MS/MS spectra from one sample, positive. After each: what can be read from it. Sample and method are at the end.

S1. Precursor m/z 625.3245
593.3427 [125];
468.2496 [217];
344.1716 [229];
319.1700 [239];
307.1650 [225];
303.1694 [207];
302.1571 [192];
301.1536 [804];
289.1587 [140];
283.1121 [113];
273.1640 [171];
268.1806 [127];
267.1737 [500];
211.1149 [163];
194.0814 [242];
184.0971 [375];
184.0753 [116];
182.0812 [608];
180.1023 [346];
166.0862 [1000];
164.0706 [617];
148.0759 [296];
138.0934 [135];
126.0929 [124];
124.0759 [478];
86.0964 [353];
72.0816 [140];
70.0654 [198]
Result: C33H45N4O8+; most likely C33H44N4O8 as [M+H]+. No structure assigned. RT 208 s.

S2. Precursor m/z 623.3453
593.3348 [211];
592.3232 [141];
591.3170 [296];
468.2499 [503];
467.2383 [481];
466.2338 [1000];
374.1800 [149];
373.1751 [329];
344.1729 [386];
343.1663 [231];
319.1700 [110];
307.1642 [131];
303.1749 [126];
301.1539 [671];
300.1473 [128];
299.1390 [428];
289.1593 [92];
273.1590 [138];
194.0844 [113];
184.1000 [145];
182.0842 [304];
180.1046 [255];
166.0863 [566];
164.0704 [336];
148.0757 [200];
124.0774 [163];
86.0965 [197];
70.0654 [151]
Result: Mass differences fit CH2O to 593.3348. C34H47N4O7+; most likely C34H46N4O7 as [M+H]+. No structure assigned. A better scan would help confirm this. RT 207 s.

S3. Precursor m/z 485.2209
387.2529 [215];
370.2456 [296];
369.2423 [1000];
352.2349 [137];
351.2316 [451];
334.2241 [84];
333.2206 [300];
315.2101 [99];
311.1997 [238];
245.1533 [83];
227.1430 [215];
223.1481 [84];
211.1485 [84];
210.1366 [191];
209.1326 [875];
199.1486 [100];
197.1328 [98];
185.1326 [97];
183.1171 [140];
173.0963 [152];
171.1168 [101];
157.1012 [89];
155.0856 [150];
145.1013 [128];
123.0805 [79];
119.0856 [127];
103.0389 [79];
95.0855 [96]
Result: C24H37O8S+; most likely C24H36O8S as [M+H]+. No structure assigned. Likely class: Steroids and steroid derivatives. RT 211 s.

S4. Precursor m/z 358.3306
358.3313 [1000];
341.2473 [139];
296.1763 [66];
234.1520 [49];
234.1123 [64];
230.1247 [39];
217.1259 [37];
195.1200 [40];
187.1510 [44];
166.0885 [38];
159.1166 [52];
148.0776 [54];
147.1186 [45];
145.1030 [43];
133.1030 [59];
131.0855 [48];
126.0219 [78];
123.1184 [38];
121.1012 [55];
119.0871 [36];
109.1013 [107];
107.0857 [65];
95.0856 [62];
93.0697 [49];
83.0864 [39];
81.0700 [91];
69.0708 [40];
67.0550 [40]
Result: Best ion formula, uncertain: C21H44NO3+. The call may need more than this one scan. RT 208 s.

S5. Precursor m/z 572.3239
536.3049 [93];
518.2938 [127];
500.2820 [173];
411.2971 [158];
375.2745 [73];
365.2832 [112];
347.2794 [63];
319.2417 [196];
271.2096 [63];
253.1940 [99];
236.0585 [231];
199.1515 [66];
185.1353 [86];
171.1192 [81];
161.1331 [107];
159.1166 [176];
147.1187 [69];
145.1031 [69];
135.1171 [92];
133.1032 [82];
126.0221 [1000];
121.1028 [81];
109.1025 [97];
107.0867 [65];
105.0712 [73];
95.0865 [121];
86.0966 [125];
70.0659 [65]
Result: Mass differences fit 3 H2O to 518.2938. C29H50NO8S+; most likely C29H49NO8S as [M+H]+. No structure assigned. Likely class: Steroids and steroid derivatives. RT 210 s.

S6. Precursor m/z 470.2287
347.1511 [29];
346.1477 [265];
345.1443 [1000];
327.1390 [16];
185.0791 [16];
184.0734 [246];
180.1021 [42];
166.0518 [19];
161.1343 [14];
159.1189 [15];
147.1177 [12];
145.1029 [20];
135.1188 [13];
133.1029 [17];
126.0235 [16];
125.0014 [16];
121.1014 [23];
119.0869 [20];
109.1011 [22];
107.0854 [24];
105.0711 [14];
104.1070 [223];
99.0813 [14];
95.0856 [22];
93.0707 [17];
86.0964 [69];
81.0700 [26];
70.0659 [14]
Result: Fragments with one fitting formula: 104.1070 C5H14NO+, 86.0964 C5H12N+. Possible markers: 104.1070 (choline). RT 209 s.

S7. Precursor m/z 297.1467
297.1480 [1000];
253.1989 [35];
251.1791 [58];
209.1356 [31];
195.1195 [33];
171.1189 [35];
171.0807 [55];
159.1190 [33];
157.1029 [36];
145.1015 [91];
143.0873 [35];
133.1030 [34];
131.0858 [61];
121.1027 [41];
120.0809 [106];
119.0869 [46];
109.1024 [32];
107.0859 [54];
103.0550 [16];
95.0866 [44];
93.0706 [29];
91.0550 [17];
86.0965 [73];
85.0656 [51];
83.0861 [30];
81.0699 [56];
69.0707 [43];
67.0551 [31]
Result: Fragments with one fitting formula: 145.1015 C11H13+, 131.0858 C10H11+, 120.0809 C8H10N+, 107.0859 C8H11+, 86.0965 C5H12N+, 85.0656 C5H9O+, 81.0699 C6H9+, 69.0707 C5H9+. Possible markers: 120.0809 (phenylalanine immonium), 86.0965 (leucine or isoleucine immonium). RT 209 s.

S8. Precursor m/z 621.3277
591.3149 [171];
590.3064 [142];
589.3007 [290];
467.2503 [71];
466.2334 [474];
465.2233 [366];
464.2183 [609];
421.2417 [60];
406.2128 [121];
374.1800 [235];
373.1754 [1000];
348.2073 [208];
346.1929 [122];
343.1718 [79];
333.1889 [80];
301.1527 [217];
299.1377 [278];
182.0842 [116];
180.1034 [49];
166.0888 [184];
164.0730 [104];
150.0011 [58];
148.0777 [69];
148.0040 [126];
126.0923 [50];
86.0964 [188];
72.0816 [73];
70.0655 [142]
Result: Mass differences fit CH4O to 589.3007. Best ion formula, uncertain: C34H45N4O7+. RT 208 s.

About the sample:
Sample origin: Mus musculus
Mass spectrometer: Q-Exactive
Preparation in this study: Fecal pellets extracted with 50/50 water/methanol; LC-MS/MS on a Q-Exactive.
Genotype: LDLR knockout
Latitude and longitude as deposited: 32.84 N, 117.26 W
Treatment: intermittent hypoxia (IHH)
Dose: 4 weeks
Material: feces
Medium: high-fat diet
Time: collection 4
Extract: 50/50 water/methanol
Setting: In chamber
Cage: 10
Data set: Mouse Fecal Metabolites
MassIVE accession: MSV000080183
